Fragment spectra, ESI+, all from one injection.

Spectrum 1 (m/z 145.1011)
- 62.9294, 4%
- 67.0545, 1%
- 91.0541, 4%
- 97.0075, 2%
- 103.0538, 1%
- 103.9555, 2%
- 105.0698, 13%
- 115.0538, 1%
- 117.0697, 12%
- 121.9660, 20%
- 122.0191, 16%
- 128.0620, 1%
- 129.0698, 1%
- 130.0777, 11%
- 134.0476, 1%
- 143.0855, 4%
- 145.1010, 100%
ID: Losses from the precursor: C2H4 to 117.0697. Ion formula C11H13+; adduct and structure open. A better scan would help confirm this. Retention time: 5.6 min.

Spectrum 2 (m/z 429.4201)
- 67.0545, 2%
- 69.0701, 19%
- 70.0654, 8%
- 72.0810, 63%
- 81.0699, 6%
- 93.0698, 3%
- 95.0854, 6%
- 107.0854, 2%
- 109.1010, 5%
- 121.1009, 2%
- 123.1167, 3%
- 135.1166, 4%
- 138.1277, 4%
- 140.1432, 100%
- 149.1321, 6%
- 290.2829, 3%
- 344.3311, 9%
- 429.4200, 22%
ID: Fragment formulas: 140.1432 C9H18N+, 72.0810 C4H10N+. [M+H]+ of C29H52N2, probably CC(C)=CCNCCCCN(CC=C(C)C)CC1C(C)=CCC2C(C)(C)CCCC12C. Confidence 0.71. Retention time: 5.6 min.
Chance of each structure for C29H52N2 [M+H]+: CC(C)=CCNCCCCN(CC=C(C)C)CC1C(C)=CCC2C(C)(C)CCCC12C (0.71); none of these (0.29)

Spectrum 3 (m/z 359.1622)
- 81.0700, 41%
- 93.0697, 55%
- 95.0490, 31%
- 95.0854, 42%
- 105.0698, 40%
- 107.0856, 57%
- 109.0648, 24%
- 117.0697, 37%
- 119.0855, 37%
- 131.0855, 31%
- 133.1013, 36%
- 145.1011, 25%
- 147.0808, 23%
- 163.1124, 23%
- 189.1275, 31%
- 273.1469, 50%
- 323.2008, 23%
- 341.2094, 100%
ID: Fragments with one fitting formula: 107.0856 C8H11+, 105.0698 C8H9+, 95.0854 C7H11+, 93.0697 C7H9+, 81.0700 C6H9+. No confident formula. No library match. Retention time: 5.5 min.

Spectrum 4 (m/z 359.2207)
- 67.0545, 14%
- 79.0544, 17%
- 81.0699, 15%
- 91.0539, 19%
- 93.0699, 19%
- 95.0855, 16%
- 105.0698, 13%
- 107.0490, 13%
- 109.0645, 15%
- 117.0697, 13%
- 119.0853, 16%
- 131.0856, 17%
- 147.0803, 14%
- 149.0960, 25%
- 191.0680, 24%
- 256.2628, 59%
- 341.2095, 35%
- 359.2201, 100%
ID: Losses from the precursor: H2O to 341.2095. Fragments with one fitting formula: 149.0960 C10H13O+, 131.0856 C10H11+, 93.0699 C7H9+, 91.0539 C7H7+, 79.0544 C6H7+. Often a marker: 91.0539 (benzyl or tropylium); isomers are possible. No confident formula. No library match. Retention time: 5.3 min.

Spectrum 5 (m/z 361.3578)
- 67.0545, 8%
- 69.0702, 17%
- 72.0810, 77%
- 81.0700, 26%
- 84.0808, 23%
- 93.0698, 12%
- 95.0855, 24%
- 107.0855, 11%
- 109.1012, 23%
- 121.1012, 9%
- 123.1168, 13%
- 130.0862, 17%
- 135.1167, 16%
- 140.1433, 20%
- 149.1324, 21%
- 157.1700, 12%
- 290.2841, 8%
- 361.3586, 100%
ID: Main product ions: 81.0700 C6H9+, 72.0810 C4H10N+. C24H45N2+; most likely C24H44N2 as [M+H]+. No structure assigned. Confidence 0.88. Retention time: 5.5 min.

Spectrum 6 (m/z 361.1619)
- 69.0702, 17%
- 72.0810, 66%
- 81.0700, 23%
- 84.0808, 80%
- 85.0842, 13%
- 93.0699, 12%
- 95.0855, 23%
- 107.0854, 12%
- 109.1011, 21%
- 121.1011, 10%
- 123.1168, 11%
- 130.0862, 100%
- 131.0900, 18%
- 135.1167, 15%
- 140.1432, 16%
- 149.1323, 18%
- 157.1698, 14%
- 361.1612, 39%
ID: Fragments with one fitting formula: 130.0862 C6H12NO2+, 95.0855 C7H11+, 84.0808 C5H10N+, 81.0700 C6H9+, 72.0810 C4H10N+. Often a marker: 84.0808 (lysine or pipecolate immonium); isomers are possible. Ranked ion formulas (unconfirmed): C16H21N6O4+ (score 0.11, explains 88%). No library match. Retention time: 5.5 min.

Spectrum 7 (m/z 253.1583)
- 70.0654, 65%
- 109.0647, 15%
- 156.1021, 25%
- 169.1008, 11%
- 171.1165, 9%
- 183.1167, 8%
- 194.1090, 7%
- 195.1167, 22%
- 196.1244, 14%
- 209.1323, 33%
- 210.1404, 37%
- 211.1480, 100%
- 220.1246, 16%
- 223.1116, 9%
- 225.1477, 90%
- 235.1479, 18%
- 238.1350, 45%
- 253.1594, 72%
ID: Losses from the precursor: H2O to 235.1479, C2H2O to 211.1480. Fragments with one fitting formula: 171.1165 C13H15+, 169.1008 C13H13+, 109.0647 C7H9O+. No confident formula. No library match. Retention time: 5.4 min.

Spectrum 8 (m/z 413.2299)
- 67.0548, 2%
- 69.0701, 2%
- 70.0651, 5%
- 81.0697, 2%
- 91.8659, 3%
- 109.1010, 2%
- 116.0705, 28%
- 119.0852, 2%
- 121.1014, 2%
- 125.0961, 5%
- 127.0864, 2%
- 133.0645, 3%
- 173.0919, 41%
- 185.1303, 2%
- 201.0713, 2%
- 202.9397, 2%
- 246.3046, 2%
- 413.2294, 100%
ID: Fragments with one fitting formula: 173.0919 C7H13N2O3+, 125.0961 C8H13O+, 116.0705 C5H10NO2+, 70.0651 C4H8N+, 69.0701 C5H9+. No confident formula. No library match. Retention time: 5.5 min.

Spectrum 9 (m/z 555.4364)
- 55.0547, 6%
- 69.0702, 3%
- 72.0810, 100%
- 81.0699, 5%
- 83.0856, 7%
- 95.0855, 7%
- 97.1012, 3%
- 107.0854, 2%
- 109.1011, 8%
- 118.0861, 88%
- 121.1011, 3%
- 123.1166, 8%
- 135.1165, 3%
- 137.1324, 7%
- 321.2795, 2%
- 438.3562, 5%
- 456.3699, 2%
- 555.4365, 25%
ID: Ranked ion formulas (unconfirmed): C31H59N2O6+ (score 0.83, explains 97%). Under C31H59N2O6+: fragments: 137.1324 C10H17+, 123.1166 C9H15+, 118.0861 C5H12NO2+, 109.1011 C8H13+, 83.0856 C6H11+, 72.0810 C4H10N+. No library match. Retention time: 5.3 min.

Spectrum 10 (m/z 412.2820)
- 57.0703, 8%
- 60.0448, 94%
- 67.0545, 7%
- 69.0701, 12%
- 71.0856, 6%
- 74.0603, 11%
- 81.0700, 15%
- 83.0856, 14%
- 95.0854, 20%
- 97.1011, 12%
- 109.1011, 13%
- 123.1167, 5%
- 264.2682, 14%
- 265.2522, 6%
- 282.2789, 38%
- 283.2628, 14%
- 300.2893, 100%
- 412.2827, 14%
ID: Tentatively the lipid LPE O-14:0 (C19H42NO6P, [M+H]+). A better scan would help confirm this. Confidence 0.62. Retention time: 5.7 min.

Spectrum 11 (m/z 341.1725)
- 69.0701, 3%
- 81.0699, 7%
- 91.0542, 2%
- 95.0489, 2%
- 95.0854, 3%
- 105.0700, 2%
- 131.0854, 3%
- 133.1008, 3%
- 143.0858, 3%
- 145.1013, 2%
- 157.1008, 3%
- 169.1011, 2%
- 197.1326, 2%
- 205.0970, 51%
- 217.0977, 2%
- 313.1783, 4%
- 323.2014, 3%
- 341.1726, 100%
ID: Tentative composition C19H26NaO4+. This ion alone may not settle the call. Retention time: 5.4 min.

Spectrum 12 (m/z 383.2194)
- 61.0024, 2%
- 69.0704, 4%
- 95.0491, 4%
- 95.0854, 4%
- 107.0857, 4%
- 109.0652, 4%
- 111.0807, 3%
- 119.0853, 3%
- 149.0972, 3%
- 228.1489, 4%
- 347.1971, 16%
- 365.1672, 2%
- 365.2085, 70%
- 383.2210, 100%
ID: Losses from the precursor: H2O to 365.2085, 2 H2O to 347.1971. Fragment formulas: 365.2085 C22H30NaO3+, 107.0857 C8H11+, 95.0854 C7H11+, 95.0491 C6H7O+. [M+Na]+ of C22H32O4; best candidate, uncertain: Iloprost, CC#CCC(C)C(O)C=CC1C(O)CC2CC(=CCCCC(=O)O)CC21. Confidence 0.65. Retention time: 5.4 min.
Chance of each structure for C22H32O4 [M+Na]+: Iloprost, CC#CCC(C)C(O)C=CC1C(O)CC2CC(=CCCCC(=O)O)CC21 (0.65); O=C(O)CCCC=C1CC2CC(O)C(C#CC(O)C3CCCCC3)C2C1 (0.11); CC#CCC(C)CC=C(O)C1C(O)CC2C=C(CCCCC(=O)O)CC21 (0.04); O=C(O)CCCC=C1CC2C1CCC(O)C2C#CCC1(O)CCCCC1 (0.04); none of these (0.16)

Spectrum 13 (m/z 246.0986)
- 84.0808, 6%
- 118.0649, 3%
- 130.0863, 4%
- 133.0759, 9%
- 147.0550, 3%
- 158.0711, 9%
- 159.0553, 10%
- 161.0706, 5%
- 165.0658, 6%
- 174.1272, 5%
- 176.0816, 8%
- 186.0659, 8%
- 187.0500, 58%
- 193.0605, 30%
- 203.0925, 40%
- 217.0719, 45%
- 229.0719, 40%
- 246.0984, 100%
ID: Losses from the precursor: NH3 to 229.0719, HNCO to 203.0925. Fragments: 217.0719 C10H9N4O2+, 187.0500 C10H7N2O2+. [M+H]+ of C11H11N5O2; a weak lead is N=C1NC(=O)C(=C2CCNC(=O)c3[nH]ccc32)N1 or something close to it. Confidence 0.51. Retention time: 5.3 min.
Chance of each structure for C11H11N5O2 [M+H]+: N=C1NC(=O)C(=C2CCNC(=O)c3[nH]ccc32)N1 (0.36); NC1=NC(=C2CNC(=O)c3[nH]ccc3C2)C(=O)N1 (0.06); none of these (0.58)

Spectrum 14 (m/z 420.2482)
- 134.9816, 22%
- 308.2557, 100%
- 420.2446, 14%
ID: Tentatively the lipid SPBP 18:0;O3 (C18H40NO6P, [M+Na]+). This ion alone may not settle the call. Confidence 0.51. Retention time: 5.4 min.

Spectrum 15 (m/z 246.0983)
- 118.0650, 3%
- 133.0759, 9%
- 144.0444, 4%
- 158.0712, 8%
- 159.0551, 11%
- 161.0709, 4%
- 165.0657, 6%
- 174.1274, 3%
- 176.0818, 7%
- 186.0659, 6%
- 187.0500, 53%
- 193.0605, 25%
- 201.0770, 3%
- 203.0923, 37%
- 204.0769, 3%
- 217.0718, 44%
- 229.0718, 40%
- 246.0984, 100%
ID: Losses from the precursor: NH3 to 229.0718, HNCO to 203.0923. Fragment formulas: 229.0718 C11H9N4O2+, 217.0718 C10H9N4O2+, 203.0923 C10H11N4O+, 187.0500 C10H7N2O2+. [M+H]+ of C11H11N5O2; a weak lead is N=C1NC(=O)C(=C2CCNC(=O)c3[nH]ccc32)N1 or something close to it. Confidence 0.51. Retention time: 5.7 min.
Chance of each structure for C11H11N5O2 [M+H]+: N=C1NC(=O)C(=C2CCNC(=O)c3[nH]ccc32)N1 (0.36); NC1=NC(=C2CNC(=O)c3[nH]ccc3C2)C(=O)N1 (0.06); none of these (0.58)

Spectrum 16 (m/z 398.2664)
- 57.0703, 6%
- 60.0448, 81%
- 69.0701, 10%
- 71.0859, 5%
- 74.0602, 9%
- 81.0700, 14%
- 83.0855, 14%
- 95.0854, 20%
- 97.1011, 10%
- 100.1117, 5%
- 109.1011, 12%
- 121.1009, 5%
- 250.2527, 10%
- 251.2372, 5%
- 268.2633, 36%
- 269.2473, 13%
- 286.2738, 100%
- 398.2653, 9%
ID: Probably SPBP 18:0;O3, C18H40NO6P, as [M+H]+. A better scan would help confirm this. Confidence 0.72. Retention time: 5.4 min.

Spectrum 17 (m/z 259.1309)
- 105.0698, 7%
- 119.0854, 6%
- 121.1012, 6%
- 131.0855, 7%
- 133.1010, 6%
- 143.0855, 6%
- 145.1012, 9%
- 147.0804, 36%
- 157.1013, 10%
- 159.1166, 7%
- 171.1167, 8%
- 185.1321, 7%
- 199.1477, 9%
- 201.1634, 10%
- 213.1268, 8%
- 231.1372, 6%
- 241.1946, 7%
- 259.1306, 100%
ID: Fragments with one fitting formula: 171.1167 C13H15+, 159.1166 C12H15+, 145.1012 C11H13+, 131.0855 C10H11+, 105.0698 C8H9+. Ranked ion formulas (unconfirmed): C10H20N4O2P+ (score 0.25, explains 84%). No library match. Retention time: 5.3 min.

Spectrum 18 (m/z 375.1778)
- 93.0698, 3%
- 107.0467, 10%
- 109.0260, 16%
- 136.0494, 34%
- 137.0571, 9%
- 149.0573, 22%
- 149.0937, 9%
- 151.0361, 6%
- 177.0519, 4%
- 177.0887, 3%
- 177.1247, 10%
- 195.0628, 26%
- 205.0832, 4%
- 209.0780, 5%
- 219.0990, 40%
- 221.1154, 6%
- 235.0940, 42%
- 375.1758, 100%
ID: Fragments: 235.0940 C11H16NaO4+, 219.0990 C11H16NaO3+, 195.0628 C8H12NaO4+, 149.0573 C7H10NaO2+. Tentative composition C19H28NaO6+. Confidence 0.63. Retention time: 5.3 min.

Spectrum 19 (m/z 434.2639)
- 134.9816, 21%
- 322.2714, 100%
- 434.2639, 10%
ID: Probably LPE O-14:0, C19H42NO6P, as [M+Na]+. This ion alone may not settle the call. Confidence 0.70. Retention time: 5.7 min.

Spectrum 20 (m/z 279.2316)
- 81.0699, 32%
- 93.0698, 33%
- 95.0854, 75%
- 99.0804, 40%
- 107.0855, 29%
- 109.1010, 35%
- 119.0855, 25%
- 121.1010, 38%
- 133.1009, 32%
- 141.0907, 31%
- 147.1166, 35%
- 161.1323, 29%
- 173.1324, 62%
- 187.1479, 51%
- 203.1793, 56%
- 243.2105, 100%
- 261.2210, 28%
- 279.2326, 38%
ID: Losses from the precursor: H2O to 261.2210, 2 H2O to 243.2105. Fragments with one fitting formula: 147.1166 C11H15+, 121.1010 C9H13+, 109.1010 C8H13+, 99.0804 C6H11O+, 95.0854 C7H11+. No confident formula. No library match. Retention time: 5.7 min.

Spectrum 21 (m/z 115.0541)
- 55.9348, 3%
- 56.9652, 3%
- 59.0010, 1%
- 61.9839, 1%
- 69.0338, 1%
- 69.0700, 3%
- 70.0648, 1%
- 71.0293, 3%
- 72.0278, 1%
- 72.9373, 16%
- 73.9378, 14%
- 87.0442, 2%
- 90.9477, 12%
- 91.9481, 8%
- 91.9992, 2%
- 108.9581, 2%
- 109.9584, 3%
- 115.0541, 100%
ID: Tentative composition C9H7+. May be an in-source fragment. Retention time: 5.6 min.

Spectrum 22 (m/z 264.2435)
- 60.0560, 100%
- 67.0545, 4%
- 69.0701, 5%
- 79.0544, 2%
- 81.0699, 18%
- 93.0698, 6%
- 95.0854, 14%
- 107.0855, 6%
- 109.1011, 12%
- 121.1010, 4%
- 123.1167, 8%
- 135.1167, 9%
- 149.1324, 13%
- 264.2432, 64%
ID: Peaks explained: 95.0854 C7H11+, 81.0699 C6H9+. [M+H]+ of C16H29N3; best candidate, uncertain: 2-[(2E,6E)-3,7,11-trimethyldodeca-2,6,10-trienyl]guanidine, CC(C)=CCCC(C)=CCCC(C)=CCN=C(N)N. Confidence 0.64. Retention time: 5.3 min.
Chance of each structure for C16H29N3 [M+H]+: 2-[(2E,6E)-3,7,11-trimethyldodeca-2,6,10-trienyl]guanidine, CC(C)=CCCC(C)=CCCC(C)=CCN=C(N)N (0.64); none of these (0.36)

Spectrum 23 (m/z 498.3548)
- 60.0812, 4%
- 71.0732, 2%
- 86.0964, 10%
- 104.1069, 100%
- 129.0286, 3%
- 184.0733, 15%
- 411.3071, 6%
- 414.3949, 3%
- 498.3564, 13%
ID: Peaks explained: 184.0733 C5H15NO4P+, 104.1069 C5H14NO+, 86.0964 C5H12N+. C24H53NO7P+; most likely C24H52NO7P as [M+H]+. No structure assigned. Confidence 0.97. Retention time: 5.3 min.
Chance of each structure for C24H52NO7P [M+H]+: 1-O-(1-hydroxyhexadecyl)-glycero-3-phosphocholine, CCCCCCCCCCCCCCCC(O)OCC(O)COP(=O)([O-])OCC[N+](C)(C)C (0.30); CCCCCCCCCCCCCCC(O)COCC(O)COP(=O)([O-])OCC[N+](C)(C)C (in silico) (0.03); none of these (0.67)

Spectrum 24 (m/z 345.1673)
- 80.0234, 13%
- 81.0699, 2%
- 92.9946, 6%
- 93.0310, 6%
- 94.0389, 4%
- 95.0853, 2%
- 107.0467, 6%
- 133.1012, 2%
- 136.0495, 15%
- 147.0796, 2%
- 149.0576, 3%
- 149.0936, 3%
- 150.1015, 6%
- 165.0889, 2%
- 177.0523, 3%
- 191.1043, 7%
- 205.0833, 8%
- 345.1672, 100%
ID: C18H26NaO5+; most likely C18H26O5 as [M+Na]+. No structure assigned. Confidence 0.81. Retention time: 5.5 min.

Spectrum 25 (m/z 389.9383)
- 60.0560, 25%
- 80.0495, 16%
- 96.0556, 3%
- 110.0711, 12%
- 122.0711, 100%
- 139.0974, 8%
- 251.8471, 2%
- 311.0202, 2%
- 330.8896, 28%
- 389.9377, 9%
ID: Fragments with one fitting formula: 139.0974 C6H11N4+, 122.0711 C6H8N3+, 110.0711 C5H8N3+, 80.0495 C5H6N+. Ranked ion formulas (unconfirmed): C11H9BrN3O6S+ (score 0.09, explains 86%). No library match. Retention time: 5.6 min.

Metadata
Source given for the study: environmental samples
Mass spectrometer: Q Exactive
This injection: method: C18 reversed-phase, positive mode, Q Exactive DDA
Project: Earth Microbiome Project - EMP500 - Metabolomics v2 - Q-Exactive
